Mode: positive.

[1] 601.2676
Mz 255.1105 Int 26 C15H15N2O2+
Mz 284.1158 Int 11 C19H14N3+
Mz 285.1234 Int 9
Mz 301.1171 Int 8 C16H17N2O4+
Mz 301.1545 Int 17
Mz 302.1617 Int 10
Mz 411.1522 Int 11 C22H23N2O6+
Mz 443.9187 Int 8
Mz 557.2550 Int 7
Mz 601.2695 Int 100 C33H37N4O7+ (precursor)
ID: Tentative composition C33H37N4O7+. This scan alone may not settle the call. Eluted at 2.9 min.

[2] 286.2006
Mz 80.9450 Int 3
Mz 83.0830 Int 4
Mz 85.0268 Int 23 C4H5O2+
Mz 126.0981 Int 6
Mz 162.0098 Int 5
Mz 171.0093 Int 4
Mz 225.1099 Int 3
Mz 227.1275 Int 19 C12H19O4+
Mz 265.0741 Int 3
Mz 286.1996 Int 100 C15H28NO4+ (precursor)
ID: Tentative composition C15H28NO4+. Likely class: Fatty Acyls. Eluted at 2.9 min.

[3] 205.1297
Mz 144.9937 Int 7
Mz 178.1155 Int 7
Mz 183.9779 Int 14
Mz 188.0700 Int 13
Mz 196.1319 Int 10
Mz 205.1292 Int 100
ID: The ion is C10H18N2NaO+. This scan alone may not settle the call. Eluted at 3.0 min.

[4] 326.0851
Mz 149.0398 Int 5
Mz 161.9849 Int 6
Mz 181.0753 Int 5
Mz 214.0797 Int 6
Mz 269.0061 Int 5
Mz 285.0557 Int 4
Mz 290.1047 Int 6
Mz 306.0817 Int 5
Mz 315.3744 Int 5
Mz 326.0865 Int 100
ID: The ion is C18H14ClFN3+. Eluted at 3.1 min.

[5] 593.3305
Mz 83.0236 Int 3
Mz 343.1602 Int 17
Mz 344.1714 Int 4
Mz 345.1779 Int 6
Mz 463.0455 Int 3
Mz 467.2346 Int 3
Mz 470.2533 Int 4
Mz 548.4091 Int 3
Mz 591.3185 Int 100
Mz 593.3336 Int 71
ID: The ion is C33H45N4O6+. This scan alone may not settle the call. Eluted at 3.1 min.

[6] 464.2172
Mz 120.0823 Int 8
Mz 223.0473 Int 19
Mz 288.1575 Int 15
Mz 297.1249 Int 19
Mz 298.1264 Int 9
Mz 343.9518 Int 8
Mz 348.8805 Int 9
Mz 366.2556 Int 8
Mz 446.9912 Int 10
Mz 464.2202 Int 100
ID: Formula candidates: C23H34N3O5S+, score 0.08. Eluted at 3.1 min.

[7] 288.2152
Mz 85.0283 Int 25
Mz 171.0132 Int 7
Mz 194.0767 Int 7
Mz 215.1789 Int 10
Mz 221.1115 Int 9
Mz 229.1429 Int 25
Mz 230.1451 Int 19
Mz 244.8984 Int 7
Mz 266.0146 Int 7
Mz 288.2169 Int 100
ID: The ion is C15H30NO4+. Eluted at 3.1 min.

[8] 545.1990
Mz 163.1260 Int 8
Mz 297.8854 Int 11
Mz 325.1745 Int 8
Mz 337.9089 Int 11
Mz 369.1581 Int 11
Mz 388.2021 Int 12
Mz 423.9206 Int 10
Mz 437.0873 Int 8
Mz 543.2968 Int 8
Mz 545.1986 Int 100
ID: Tentative composition C26H34NaO11+. This scan alone may not settle the call. Eluted at 3.2 min.

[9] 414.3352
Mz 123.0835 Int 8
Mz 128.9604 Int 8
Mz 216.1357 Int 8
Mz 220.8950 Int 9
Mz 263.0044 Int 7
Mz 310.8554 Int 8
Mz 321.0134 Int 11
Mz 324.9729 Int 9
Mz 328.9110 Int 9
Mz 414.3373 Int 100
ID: Tentative composition C27H44NO2+. This ion alone may not settle the call. Eluted at 3.3 min.

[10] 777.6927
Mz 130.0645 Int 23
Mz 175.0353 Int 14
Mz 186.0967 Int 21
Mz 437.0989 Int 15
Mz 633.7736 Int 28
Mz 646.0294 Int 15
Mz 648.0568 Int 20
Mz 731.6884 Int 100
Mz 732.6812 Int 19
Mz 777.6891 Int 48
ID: Tentative composition C47H94NaO6+. This scan alone may not settle the call. Eluted at 3.4 min.

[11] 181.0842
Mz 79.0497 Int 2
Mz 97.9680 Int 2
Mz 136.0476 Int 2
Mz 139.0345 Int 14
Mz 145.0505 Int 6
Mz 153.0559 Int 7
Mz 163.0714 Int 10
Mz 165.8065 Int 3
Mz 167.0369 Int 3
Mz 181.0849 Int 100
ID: The ion is C10H13O3+. This scan alone may not settle the call. Eluted at 3.4 min.

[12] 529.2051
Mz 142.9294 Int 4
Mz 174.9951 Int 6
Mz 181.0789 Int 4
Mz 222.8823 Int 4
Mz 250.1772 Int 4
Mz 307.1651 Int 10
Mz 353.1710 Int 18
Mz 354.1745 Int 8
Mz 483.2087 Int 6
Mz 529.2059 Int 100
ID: Tentative composition C26H34NaO10+. Eluted at 3.6 min.

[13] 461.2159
Mz 85.0289 Int 4 C4H5O2+
Mz 141.0165 Int 5 C6H5O4+
Mz 184.0862 Int 4
Mz 197.0953 Int 4
Mz 215.1067 Int 14 C14H15O2+
Mz 243.1389 Int 10 C16H19O2+
Mz 267.1743 Int 40 C19H23O+
Mz 285.1356 Int 4
Mz 285.1838 Int 100 C19H25O2+
Mz 286.1899 Int 18
ID: Ion C25H33O8+, likely [M+H]+ of C25H32O8; structure open. Eluted at 3.6 min.

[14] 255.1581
Mz 137.0982 Int 10
Mz 149.1335 Int 17 C11H17+
Mz 151.1524 Int 19
Mz 181.0776 Int 10
Mz 193.1603 Int 17
Mz 195.0367 Int 9
Mz 195.1365 Int 100 C12H19O2+
Mz 196.1382 Int 14
Mz 237.1373 Int 9
Mz 255.1596 Int 40 C14H23O4+ (precursor)
ID: Ion C14H23O4+, likely [M+H]+ of C14H22O4; structure open. This scan alone may not settle the call. Eluted at 3.7 min.

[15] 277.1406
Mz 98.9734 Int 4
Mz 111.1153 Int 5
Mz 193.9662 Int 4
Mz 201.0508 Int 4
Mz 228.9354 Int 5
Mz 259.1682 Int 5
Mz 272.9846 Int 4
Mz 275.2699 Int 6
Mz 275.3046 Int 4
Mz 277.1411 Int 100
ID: Tentative composition C16H21O4+. This scan alone may not settle the call. Eluted at 3.7 min.

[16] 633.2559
Mz 163.0885 Int 6
Mz 183.0970 Int 6 C5H15N2O5+
Mz 243.1120 Int 8 C14H15N2O2+
Mz 282.1307 Int 7
Mz 283.1052 Int 6
Mz 299.1366 Int 53
Mz 300.1379 Int 10
Mz 301.1169 Int 11 C16H17N2O4+
Mz 429.1815 Int 10
Mz 633.2577 Int 100 C33H37N4O9+ (precursor)
ID: Tentative composition C33H37N4O9+. The call may need more than this one scan. Eluted at 3.7 min.

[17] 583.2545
Mz 164.9172 Int 2
Mz 237.0948 Int 2
Mz 268.1142 Int 2 C13H18NO5+
Mz 279.1254 Int 2 C16H15N4O+
Mz 297.1227 Int 45 C17H17N2O3+
Mz 298.1280 Int 2
Mz 299.1342 Int 5 C12H19N4O5+
Mz 452.2186 Int 3
Mz 462.2096 Int 2
Mz 583.2540 Int 100 C33H35N4O6+ (precursor)
ID: Ion C33H35N4O6+, likely [M+H]+ of C33H34N4O6; structure open. Eluted at 3.7 min.
Candidates for C33H34N4O6 [M+H]+, with the chance of each: C=CC1=C(C)C(=O)NC1=Cc1[nH]c(Cc2[nH]c3c(c2CCC(=O)O)C(C)C2=C(C=C)C(=O)NC2=C3)c(CCC(=O)O)c1C: 10% | COc1cn2c(c(Cc3c4n(cc(OC)c3=O)-c3c(ccnc3CC(C)C)C4O)c1=O)C(=O)c1ccnc(CC(C)C)c1-2 (in silico): 8% | other: 82%

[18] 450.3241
Mz 122.0334 Int 13
Mz 226.8957 Int 13
Mz 231.2021 Int 13
Mz 272.9661 Int 14
Mz 321.2644 Int 13
Mz 339.2718 Int 16
Mz 394.0471 Int 13
Mz 414.3017 Int 100 C26H40NO3+
Mz 415.3040 Int 61
Mz 432.3046 Int 23 C26H42NO4+
ID: Ion C26H44NO5+, likely [M+H]+ of C26H43NO5; structure open. Likely class: Steroids and steroid derivatives. Eluted at 3.7 min.
Candidates for C26H43NO5 [M+H]+, with the chance of each: glycodeoxycholic acid, CC(CCC(=O)NCC(=O)O)C1CCC2C3CCC4CC(O)CCC4(C)C3CC(O)C12C: 26% | Glycohyodeoxycholic acid, CC(CCC(=O)NCC(=O)O)C1CCC2C3CC(O)C4CC(O)CCC4(C)C3CCC12C: 3% | other: 71%

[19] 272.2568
Mz 211.1710 Int 16
Mz 212.9780 Int 11
Mz 254.2175 Int 10
Mz 254.2472 Int 100 C16H32NO+
Mz 255.1926 Int 5
Mz 255.2505 Int 17
Mz 272.2567 Int 39 C16H34NO2+ (precursor)
ID: The ion is C16H34NO2+. This scan alone may not settle the call. Eluted at 3.8 min.

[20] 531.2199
Mz 278.8996 Int 1
Mz 309.1851 Int 4 C21H25O2+
Mz 332.1728 Int 1
Mz 339.0163 Int 1
Mz 355.1863 Int 25 C20H28NaO4+
Mz 356.1968 Int 5
Mz 373.1925 Int 2
Mz 485.2078 Int 4 C25H34NaO8+
Mz 486.2152 Int 2
Mz 531.2202 Int 100 C26H36NaO10+ (precursor)
ID: Ion C26H36NaO10+, likely [M+Na]+ of C26H36O10; structure open. Eluted at 3.8 min.

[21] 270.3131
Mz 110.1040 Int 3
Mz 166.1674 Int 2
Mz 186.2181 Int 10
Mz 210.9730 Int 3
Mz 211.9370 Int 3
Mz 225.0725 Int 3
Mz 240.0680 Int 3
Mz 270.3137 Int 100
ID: Tentative composition C18H40N+. This scan alone may not settle the call. Eluted at 4.2 min.

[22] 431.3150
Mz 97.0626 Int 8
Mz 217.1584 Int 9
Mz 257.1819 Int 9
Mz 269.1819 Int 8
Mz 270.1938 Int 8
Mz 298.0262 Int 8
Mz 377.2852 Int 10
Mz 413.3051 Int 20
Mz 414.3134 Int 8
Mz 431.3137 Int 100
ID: Tentative composition C27H43O4+. Eluted at 4.4 min.

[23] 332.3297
Mz 80.9461 Int 17
Mz 117.0707 Int 8 C9H9+
Mz 119.0851 Int 25 C9H11+
Mz 124.0845 Int 5
Mz 212.2353 Int 24 C14H30N+
Mz 241.2140 Int 5
Mz 243.1627 Int 6
Mz 275.0921 Int 5
Mz 294.3126 Int 5 C20H40N+
Mz 332.3306 Int 100 C23H42N+ (precursor)
ID: Tentative composition C23H42N+. Eluted at 4.6 min.

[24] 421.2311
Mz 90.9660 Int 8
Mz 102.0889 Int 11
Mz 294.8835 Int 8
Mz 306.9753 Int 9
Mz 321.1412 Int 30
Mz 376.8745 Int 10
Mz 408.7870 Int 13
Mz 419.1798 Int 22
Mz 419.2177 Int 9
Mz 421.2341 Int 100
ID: Likely Tri(butoxyethyl)phosphate, CCCCOCCOP(=O)(OCCOCCCC)OCCOCCCC (C18H39O7P, [M+Na]+). Eluted at 4.6 min.

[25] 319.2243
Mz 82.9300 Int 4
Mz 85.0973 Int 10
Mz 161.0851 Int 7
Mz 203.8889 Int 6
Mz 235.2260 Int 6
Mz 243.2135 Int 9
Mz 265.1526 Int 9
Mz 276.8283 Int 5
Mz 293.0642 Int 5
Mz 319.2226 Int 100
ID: Tentative composition C18H32NaO3+. This ion alone may not settle the call. Eluted at 4.7 min.

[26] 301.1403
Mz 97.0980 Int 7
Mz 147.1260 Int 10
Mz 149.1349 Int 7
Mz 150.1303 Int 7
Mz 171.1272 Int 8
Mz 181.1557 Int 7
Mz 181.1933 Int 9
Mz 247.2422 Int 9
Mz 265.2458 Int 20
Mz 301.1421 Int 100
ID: Tentative composition C16H22NaO4+. This scan alone may not settle the call. Eluted at 4.7 min.

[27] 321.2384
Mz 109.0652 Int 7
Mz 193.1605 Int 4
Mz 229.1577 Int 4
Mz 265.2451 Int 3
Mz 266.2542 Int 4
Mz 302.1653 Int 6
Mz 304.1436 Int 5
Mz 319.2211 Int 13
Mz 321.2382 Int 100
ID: Tentative composition C20H33O3+. This scan alone may not settle the call. Eluted at 4.8 min.

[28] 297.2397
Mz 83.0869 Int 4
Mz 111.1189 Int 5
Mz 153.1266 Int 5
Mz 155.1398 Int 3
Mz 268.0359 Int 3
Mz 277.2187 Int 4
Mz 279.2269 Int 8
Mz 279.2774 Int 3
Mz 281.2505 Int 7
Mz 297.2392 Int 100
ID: Tentative composition C18H33O3+. This scan alone may not settle the call. Eluted at 4.9 min.

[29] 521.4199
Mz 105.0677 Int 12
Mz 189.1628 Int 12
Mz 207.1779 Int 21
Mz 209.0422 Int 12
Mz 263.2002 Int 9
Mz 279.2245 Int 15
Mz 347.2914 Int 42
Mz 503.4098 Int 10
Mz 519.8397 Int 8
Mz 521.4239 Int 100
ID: Tentative composition C32H57O5+. Eluted at 5.0 min.

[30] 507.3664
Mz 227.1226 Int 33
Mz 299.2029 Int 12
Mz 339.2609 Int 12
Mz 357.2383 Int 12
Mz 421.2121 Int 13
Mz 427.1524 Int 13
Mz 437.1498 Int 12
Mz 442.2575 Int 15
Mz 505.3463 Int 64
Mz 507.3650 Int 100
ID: Tentative composition C30H51O6+. This scan alone may not settle the call. Some main peaks are unassigned, so the spectrum may be mixed. Eluted at 5.0 min.

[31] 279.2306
Mz 81.0698 Int 27 C6H9+
Mz 83.0839 Int 15 C6H11+
Mz 95.0851 Int 21 C7H11+
Mz 109.1013 Int 30 C8H13+
Mz 119.0843 Int 10 C9H11+
Mz 123.1159 Int 40 C9H15+
Mz 124.1208 Int 11
Mz 133.1009 Int 11 C10H13+
Mz 261.2341 Int 8
Mz 279.2312 Int 100 C18H31O2+ (precursor)
ID: Tentatively the lipid FA 18:3 (C18H30O2, [M+H]+). Eluted at 5.1 min.

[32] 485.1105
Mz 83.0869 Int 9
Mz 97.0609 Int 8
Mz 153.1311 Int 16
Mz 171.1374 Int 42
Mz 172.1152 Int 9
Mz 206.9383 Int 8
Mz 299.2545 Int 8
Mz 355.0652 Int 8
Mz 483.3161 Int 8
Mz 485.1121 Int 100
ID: Tentative composition C23H21F3N2NaO3S+. This ion alone may not settle the call. Eluted at 5.1 min.

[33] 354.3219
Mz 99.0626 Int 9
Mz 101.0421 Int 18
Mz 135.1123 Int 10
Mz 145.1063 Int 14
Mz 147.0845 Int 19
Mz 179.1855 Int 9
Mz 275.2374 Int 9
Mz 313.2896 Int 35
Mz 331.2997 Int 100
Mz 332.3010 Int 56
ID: Not annotated. Eluted at 5.1 min.

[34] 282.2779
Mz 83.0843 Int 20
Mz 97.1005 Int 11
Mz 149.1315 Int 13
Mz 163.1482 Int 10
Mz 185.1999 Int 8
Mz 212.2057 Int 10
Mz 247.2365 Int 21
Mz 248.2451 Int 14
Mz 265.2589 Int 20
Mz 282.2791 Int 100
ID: The ion is C18H36NO+. This scan alone may not settle the call. Eluted at 5.2 min.

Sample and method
Sample origin: Homo sapiens
Mass spectrometer: maXis
Study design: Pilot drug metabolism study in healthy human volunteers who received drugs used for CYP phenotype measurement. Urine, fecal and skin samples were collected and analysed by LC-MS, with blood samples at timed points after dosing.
Title: DrugMetabolism
